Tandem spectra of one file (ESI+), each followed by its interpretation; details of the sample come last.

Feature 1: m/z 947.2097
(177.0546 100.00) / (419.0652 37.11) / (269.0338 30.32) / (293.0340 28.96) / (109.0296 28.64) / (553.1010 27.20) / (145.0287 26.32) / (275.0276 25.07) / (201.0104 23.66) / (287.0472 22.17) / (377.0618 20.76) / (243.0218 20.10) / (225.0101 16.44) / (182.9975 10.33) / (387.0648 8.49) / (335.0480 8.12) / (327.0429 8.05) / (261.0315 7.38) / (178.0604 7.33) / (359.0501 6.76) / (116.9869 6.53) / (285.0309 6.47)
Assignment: Small ions: 109.0296 C6H5O2+. No confident formula. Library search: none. RT = 4.2 min

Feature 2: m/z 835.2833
(177.0547 100.00) = C10H9O3+ / (181.0495 63.33) = C9H9O4+ / (145.0284 49.07) = C9H5O2+ / (397.1283 18.26) = C22H21O7+ / (167.0702 17.13) = C9H11O3+ / (575.5038 15.82) / (235.0962 15.70) = C13H15O4+ / (415.1381 13.83) = C22H23O8+ / (178.0578 12.26) / (401.1236 9.70) = C21H21O8+ / (233.0845 9.68) / (385.1279 9.46) = C21H21O7+ / (217.0863 7.93) = C13H13O3+ / (117.0337 7.91) = C8H5O+ / (576.5062 7.70) / (182.0556 7.41) / (365.1092 7.21) = C14H21O11+ / (81.0703 6.16) = C6H9+ / (207.0652 6.08) = C11H11O4+ / (353.1014 6.07) = C20H17O6+ / (95.0865 5.97) = C7H11+ / (191.0729 5.97)
Assignment: Ion C43H47O17+, likely [M+H]+ of C43H46O17; structure open. Estimated probability 0.81. RT = 4.2 min

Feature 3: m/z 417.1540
(167.0703 100.00) = C9H11O3+ / (181.0497 54.00) = C9H9O4+ / (90.9776 24.69) / (173.0621 22.56) / (215.0710 20.58) = C13H11O3+ / (282.9084 14.73) / (191.0723 7.70) / (233.0834 7.60) / (387.1493 7.40) / (350.8978 7.37) / (107.0502 7.15) = C7H7O+ / (232.9314 6.45) / (161.0615 6.05) / (168.0760 6.05) / (220.9357 5.25) / (330.1124 5.21) / (133.0658 5.21) = C9H9O+ / (81.0706 5.13) = C6H9+ / (163.0762 5.05) = C10H11O2+ / (193.0873 5.00) = C11H13O3+ / (217.0892 4.93) / (182.0545 4.90)
Assignment: Best ion formula, uncertain: C22H25O8+. The call may need more than this one scan. Estimated probability 0.57. RT = 4.3 min

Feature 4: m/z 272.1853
(195.1380 100.00) = C12H19O2+ loss of C2H7NO2 / (255.1588 55.37) = C14H23O4+ loss of NH3 / (196.1412 17.58) / (233.1539 13.82) / (256.1622 10.92) / (109.1012 8.44) = C8H13+ / (139.0754 7.38) = C8H11O2+ / (151.1481 6.71) = C11H19+ / (232.9282 5.36) / (149.1345 4.22)
Assignment: Ion C14H26NO4+, likely [M+NH4]+ of C14H22O4; structure open. This scan alone may not settle the call. Estimated probability 0.90. RT = 4.2 min

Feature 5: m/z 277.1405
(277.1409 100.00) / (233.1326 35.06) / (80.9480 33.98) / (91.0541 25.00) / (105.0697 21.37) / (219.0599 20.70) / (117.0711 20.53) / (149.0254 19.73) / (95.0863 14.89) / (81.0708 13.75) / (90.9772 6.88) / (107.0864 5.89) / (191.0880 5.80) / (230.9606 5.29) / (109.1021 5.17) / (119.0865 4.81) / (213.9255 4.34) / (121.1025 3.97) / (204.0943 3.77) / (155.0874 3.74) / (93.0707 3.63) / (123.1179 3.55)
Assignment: The ion is C14H22NaO4+. This ion alone may not settle the call. RT = 4.2 min

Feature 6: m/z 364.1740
(364.1733 100.00) = precursor / (304.1513 27.10) = C15H23NNaO4+ loss of C2H4O2 / (162.1276 15.31) = C11H16N+ / (167.0703 12.67) = C9H11O3+ / (307.2723 8.89) / (177.0568 6.29) = C13H7N+• / (203.0553 6.21) = C8H11O6+ / (305.1589 5.47) = C15H24NNaO4+• / (262.2169 4.95) / (149.0251 4.22) / (126.0538 2.66) / (168.0756 2.47) / (81.0707 2.42) = C6H9+ / (145.0300 2.40) / (185.0440 2.36) = C8H9O5+ / (240.2365 2.06) / (109.1020 1.77) = C8H13+ / (123.1188 1.62) / (156.1479 1.61) / (174.1223 1.50) / (155.1445 1.47) / (97.1017 1.40) = C7H13+
Assignment: Best ion formula, uncertain: C17H27NNaO6+. This scan alone may not settle the call. Estimated probability 0.69. RT = 4.2 min

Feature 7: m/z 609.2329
(577.2060 100.00) = C32H33O10+ loss of CH4O / (191.0702 86.43) = C11H11O3+ / (167.0705 73.00) = C9H11O3+ / (181.0495 60.99) = C9H9O4+ / (578.2101 43.38) / (609.2317 36.38) = precursor / (177.0545 29.25) = C10H9O3+ / (192.0766 20.40) / (161.0597 20.08) = C10H9O2+ / (163.0759 15.15) = C10H11O2+ / (131.0508 12.68) / (147.0460 12.55) / (233.0842 10.39) / (193.0878 9.51) / (173.0620 9.36) / (579.2253 9.03) = C32H35O10+ loss of CH2O / (145.0304 8.93) / (103.0553 7.92) = C8H7+ / (175.0773 7.60) / (145.0653 5.97) = C10H9O+ / (168.0753 4.97) / (263.0946 4.89)
Assignment: Best ion formula, uncertain: C33H37O11+. Estimated probability 0.51. RT = 4.2 min

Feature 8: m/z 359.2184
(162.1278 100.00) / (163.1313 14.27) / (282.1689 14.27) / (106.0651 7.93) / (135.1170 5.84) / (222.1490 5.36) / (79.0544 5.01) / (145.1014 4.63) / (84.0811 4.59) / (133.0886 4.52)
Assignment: Best ion formula, uncertain: C20H32NaO4+. This ion alone may not settle the call. Much of the strong signal is not assigned to this ion. RT = 4.2 min

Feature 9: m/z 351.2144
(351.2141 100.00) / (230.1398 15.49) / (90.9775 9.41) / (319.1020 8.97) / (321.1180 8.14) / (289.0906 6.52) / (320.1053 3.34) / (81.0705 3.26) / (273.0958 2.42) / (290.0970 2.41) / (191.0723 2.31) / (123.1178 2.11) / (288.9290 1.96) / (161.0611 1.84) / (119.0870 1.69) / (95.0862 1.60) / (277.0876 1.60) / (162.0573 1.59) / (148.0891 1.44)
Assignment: The ion is C20H31O5+. This scan alone may not settle the call. RT = 4.2 min

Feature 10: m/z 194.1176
(194.1175 100.00) = precursor / (135.0440 54.79) = C8H7O2+ loss of C3H9N / (113.9637 17.92) / (178.0498 13.66) / (150.0550 10.80) = C8H8NO2+ loss of C3H8 / (131.9743 9.66) / (81.0700 7.21) = C6H9+ / (107.0492 5.53) = C7H7O+ loss of C4H9NO / (136.0475 5.25) / (93.0700 5.23) = C7H9+ / (79.0544 3.28) = C6H7+ / (135.1166 3.23) = C10H15+ loss of CHNO2 / (161.0600 3.20) / (95.0856 2.94) = C7H11+ loss of C4H5NO2 / (149.1324 2.77) / (105.0698 2.76) = C8H9+ loss of C3H7NO2 / (133.1012 2.73) = C10H13+ loss of CH3NO2 / (177.0548 2.62) / (133.0646 2.53) = C9H9O+ loss of C2H7NO / (107.0855 2.53) = C8H11+ loss of C3H5NO2 / (159.1172 2.40)
Assignment: Ion C11H16NO2+, likely [M+H]+ of C11H15NO2; structure open. Estimated probability 0.71. RT = 4.2 min

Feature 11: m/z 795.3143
(367.1177 100.00) = C21H19O6+ / (147.0441 90.43) = C9H7O2+ / (335.0911 61.28) = C20H15O5+ / (368.1207 24.43) / (303.0648 23.58) = C19H11O4+ / (177.0546 19.17) = C10H9O3+ / (336.0946 16.13) / (320.0674 15.39) = C19H12O5+• / (119.0492 8.04) = C8H7O+ / (148.0493 6.63) / (307.0959 5.70) = C19H15O4+ / (304.0693 5.58) / (367.0742 4.75) / (91.0552 4.11) = C7H7+
Assignment: Best ion formula, uncertain: C44H47N2O12+. Estimated probability 0.61. RT = 4.3 min

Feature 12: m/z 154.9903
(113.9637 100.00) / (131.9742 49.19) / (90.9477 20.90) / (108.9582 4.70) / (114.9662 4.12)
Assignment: Reads as inorganic or metal-containing ion. Estimated probability 0.80. RT = 4.2 min

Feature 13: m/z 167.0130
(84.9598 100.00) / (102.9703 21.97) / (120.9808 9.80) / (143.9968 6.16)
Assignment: Reads as inorganic or metal-containing ion. Estimated probability 0.80. RT = 4.2 min

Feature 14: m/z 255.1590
(195.1379 100.00) = C12H19O2+ loss of C2H4O2 / (196.1413 16.56) / (109.1012 16.24) = C8H13+ / (139.0754 11.76) = C8H11O2+ / (151.1482 11.66) = C11H19+ / (149.1325 10.88) = C11H17+ / (255.1589 9.31) = precursor / (167.1431 7.44) = C11H19O+ loss of C3H4O3 / (137.0961 6.50) = C9H13O+ / (95.0855 4.61) = C7H11+ / (125.0961 4.29) = C8H13O+ / (135.0804 4.14) = C9H11O+ / (191.1431 4.10) = C13H19O+ loss of CH2O2 + H2O / (232.9281 4.00)
Assignment: Ion C14H23O4+, likely [M+H]+ of C14H22O4; structure open. Estimated probability 0.90. RT = 4.2 min

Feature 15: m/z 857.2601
(423.1055 100.00) / (283.0182 83.25) / (457.1454 80.96) / (857.2631 70.41) = precursor / (230.0551 62.79) = C11H11NaO4+• / (205.0475 52.93) = C9H10NaO4+ / (456.1378 38.38) / (177.0568 28.71) / (424.1163 25.90) / (216.0425 25.10) = C12H8O4+• / (147.0457 22.07) / (458.1556 19.52) / (231.0648 17.32) = C13H11O4+ / (577.1771 10.30) / (95.0863 9.00) = C7H11+ / (207.0685 7.79) / (179.0728 7.49) / (181.0507 7.17) = C9H9O4+ / (409.1317 7.13) / (232.0735 7.10) / (455.1383 6.68) / (204.1040 6.48)
Assignment: Ion C43H46NaO17+, likely [M+Na]+ of C43H46O17; structure open. This ion alone may not settle the call. Estimated probability 0.75. RT = 4.2 min

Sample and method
Organism or sample type: Zea mays
MS platform: Q-Exactive
Preparation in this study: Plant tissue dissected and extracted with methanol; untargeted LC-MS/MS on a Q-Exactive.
Study design: Corn tissue was incubated with Bacillus subtilis and compared with untreated control corn. Plant tissues were dissected and extracted with methanol for untargeted LC-MS/MS profiling, with samples arranged in multi-well plates.
Sample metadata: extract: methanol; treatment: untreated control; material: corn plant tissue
Title: Corn-Bacillus Interaction V
Tags: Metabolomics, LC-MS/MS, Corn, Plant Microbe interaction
